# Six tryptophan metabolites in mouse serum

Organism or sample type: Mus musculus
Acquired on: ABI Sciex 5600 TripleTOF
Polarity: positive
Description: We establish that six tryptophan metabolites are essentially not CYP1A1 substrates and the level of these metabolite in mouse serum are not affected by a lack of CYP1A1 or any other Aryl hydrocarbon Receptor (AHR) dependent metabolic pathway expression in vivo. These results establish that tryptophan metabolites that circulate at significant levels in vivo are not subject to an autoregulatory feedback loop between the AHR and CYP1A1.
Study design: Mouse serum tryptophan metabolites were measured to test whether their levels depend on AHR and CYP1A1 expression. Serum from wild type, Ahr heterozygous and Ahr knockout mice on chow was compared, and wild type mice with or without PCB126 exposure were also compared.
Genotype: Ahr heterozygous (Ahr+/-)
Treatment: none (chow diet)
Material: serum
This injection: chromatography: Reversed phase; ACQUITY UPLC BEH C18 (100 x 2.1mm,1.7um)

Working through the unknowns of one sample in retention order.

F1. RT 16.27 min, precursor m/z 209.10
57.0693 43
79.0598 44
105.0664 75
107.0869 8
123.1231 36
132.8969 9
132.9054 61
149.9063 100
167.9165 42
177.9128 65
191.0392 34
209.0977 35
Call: Likely inorganic or metal-containing ion. A better scan would help confirm this. Confidence 0.78.

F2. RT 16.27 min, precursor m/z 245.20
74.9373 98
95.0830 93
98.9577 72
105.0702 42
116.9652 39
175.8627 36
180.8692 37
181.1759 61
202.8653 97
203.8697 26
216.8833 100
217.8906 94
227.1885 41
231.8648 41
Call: Likely inorganic or metal-containing ion. A better scan would help confirm this. Confidence 0.78.

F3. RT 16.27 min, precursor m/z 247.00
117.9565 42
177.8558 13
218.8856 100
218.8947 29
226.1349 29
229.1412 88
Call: Likely inorganic or metal-containing ion. A better scan would help confirm this. Confidence 0.78.

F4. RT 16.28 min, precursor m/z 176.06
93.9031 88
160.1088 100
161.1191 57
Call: Likely inorganic or metal-containing ion. A better scan would help confirm this. Confidence 0.78.

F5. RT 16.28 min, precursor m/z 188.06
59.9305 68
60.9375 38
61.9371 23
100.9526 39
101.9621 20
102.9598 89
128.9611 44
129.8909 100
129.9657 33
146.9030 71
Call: Likely inorganic or metal-containing ion. A better scan would help confirm this. Confidence 0.78.

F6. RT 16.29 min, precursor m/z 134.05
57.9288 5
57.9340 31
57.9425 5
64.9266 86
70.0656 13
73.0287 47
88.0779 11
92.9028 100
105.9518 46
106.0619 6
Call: Likely inorganic or metal-containing ion. Confidence 0.80.

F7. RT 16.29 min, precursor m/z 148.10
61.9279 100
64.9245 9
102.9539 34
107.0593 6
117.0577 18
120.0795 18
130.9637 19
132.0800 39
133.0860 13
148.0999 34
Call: Likely inorganic or metal-containing ion. A better scan would help confirm this. Confidence 0.78.

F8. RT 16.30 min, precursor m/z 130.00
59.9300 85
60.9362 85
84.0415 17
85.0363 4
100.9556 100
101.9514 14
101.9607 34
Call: Likely inorganic or metal-containing ion. Confidence 0.80.
